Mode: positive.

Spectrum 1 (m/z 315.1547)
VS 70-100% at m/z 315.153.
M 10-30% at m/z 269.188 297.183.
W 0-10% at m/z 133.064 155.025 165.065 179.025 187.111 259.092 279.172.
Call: Losses from the precursor: C4H8 to 259.092. Ion formula probably C17H24NaO4+. This ion alone may not settle the call. Confidence 0.75. Retention time: 745 s.

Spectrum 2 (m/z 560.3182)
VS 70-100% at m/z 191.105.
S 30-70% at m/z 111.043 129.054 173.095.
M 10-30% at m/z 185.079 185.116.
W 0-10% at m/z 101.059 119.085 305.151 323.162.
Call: Likely formula C31H42O8 ([M+NH4]+, ion C31H46NO8+). Likely class: Benzene and substituted derivatives. Confidence 0.72. Retention time: 751 s.

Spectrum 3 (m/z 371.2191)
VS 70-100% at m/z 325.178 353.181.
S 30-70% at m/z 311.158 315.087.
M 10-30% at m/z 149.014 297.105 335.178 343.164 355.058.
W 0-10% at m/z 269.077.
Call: Losses from the precursor: C2H6O to 325.178. The ion is C23H31O4+. A better scan would help confirm this. Much of the strong signal is not assigned to this ion. Retention time: 764 s.

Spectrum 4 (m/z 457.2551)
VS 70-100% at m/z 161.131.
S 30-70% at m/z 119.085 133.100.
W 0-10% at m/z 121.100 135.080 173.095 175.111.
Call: Ion formula probably C27H37O6+. A better scan would help confirm this. Confidence 0.69. Retention time: 781 s.

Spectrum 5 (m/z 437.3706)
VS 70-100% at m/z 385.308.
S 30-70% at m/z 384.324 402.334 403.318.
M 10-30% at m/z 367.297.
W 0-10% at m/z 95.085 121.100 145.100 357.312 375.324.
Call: Losses from the precursor: H2O + NH3 to 402.334. Ion formula probably C26H49N2O3+. A better scan would help confirm this. Retention time: 788 s.

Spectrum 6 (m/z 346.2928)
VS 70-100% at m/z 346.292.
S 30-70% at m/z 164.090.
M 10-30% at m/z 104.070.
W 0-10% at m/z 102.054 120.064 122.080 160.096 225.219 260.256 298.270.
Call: Fragment formulas: 164.090 C6H14NO4+, 104.070 C4H10NO2+. Likely formula C19H39NO4 ([M+H]+, ion C19H40NO4+). Confidence 0.73. Retention time: 792 s.
Ranked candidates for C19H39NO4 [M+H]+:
CCCCCCCCCCCCC[N+](CCO)(CCO)CC(=O)[O-] (in silico) 0.15
other 0.85

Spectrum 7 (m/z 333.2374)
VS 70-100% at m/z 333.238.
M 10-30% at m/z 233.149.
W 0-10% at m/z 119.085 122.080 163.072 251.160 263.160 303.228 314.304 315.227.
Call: Losses from the precursor: H2O to 315.227, CH2O to 303.228. Tentative formulas, best first: C16H33N2O5+ (score 0.86, explains 92%). If right, neutral C16H32N2O5, [M+H]+. Retention time: 795 s.

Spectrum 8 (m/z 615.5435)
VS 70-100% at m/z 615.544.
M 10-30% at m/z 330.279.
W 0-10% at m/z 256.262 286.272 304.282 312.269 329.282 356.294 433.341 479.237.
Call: Tentative formulas, best first: C39H71N2O3+ (score 0.86, explains 81%). If right, neutral C39H70N2O3, [M+H]+. Assuming C39H71N2O3+: assigned ions: 330.279 C22H36NO+, 286.272 C17H36NO2+. Retention time: 798 s.

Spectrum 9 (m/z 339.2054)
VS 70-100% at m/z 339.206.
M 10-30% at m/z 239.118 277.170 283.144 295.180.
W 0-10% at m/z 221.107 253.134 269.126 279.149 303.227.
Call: Losses from the precursor: C4H8 to 283.144. Tentative formulas, best first: C21H27N2O2+ (score 0.57, explains 84%). If right, neutral C21H26N2O2, [M+H]+. Retention time: 802 s.

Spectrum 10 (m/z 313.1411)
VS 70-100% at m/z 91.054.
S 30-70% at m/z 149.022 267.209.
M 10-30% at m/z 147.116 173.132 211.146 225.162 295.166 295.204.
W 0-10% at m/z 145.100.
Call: [M+H]+ of C19H20O4; probably Benzyl butyl phthalate, CCCCOC(=O)c1ccccc1C(=O)OCc1ccccc1 or a near isomer. Likely class: Benzene and substituted derivatives. Confidence 0.72. Retention time: 806 s.
Ranked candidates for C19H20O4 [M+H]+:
Benzyl butyl phthalate, CCCCOC(=O)c1ccccc1C(=O)OCc1ccccc1 0.72
other 0.28

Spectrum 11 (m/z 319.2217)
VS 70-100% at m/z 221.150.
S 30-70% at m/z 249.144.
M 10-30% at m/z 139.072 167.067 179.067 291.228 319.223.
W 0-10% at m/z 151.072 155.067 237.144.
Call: Losses from the precursor: CO to 291.228. Tentative formulas, best first: C15H31N2O5+ (score 0.38, explains 91%). Retention time: 808 s.

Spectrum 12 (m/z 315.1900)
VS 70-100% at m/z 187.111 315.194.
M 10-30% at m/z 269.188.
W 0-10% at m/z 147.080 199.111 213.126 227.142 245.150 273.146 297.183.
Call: Fragments: 269.188 C19H25O+, 227.142 C16H19O+, 187.111 C13H15O+. [M+H]+ of C20H26O3; a weak lead is CC(C)c1ccc2c(c1)C(=O)CC1C(C)(C(=O)O)CCCC21C or something close to it. Confidence 0.63. Retention time: 810 s.
Ranked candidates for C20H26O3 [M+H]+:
CC(C)c1ccc2c(c1)C(=O)CC1C(C)(C(=O)O)CCCC21C 0.31
other 0.69

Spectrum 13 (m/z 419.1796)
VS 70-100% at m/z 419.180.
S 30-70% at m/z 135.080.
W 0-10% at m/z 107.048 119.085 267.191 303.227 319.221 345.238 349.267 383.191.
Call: Main product ions: 135.080 C9H11O+, 107.048 C7H7O+. Ion formula probably C24H28NaO5+. Confidence 0.69. Retention time: 853 s.
Ranked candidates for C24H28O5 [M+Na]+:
C#CCOCC(O)COc1ccc(C(C)(C)c2ccc(OCC3CO3)cc2)cc1 0.49
other 0.51

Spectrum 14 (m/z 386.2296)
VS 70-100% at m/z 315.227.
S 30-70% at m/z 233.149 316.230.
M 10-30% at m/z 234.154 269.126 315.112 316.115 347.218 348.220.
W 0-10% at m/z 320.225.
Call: Ion formula probably C23H32NO4+. A better scan would help confirm this. Retention time: 853 s.

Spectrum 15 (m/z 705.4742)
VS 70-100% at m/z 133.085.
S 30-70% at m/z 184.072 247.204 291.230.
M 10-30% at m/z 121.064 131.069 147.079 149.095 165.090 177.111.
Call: Tentative formulas, best first: C37H69O12+ (score 0.14, explains 100%). Retention time: 864 s.

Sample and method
Sample origin: Homo sapiens
MS platform: LTQ Orbitrap Velos
Preparation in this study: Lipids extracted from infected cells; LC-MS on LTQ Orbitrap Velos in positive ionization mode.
Material: cells
Treatment: icSARS-CoV delta ORF6 mutant infection
Strain: 2B4
Time: 72 h post-infection
Method: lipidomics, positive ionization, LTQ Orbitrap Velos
Dose: MOI 5
Dataset: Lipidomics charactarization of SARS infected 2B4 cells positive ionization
Tags: proteomics
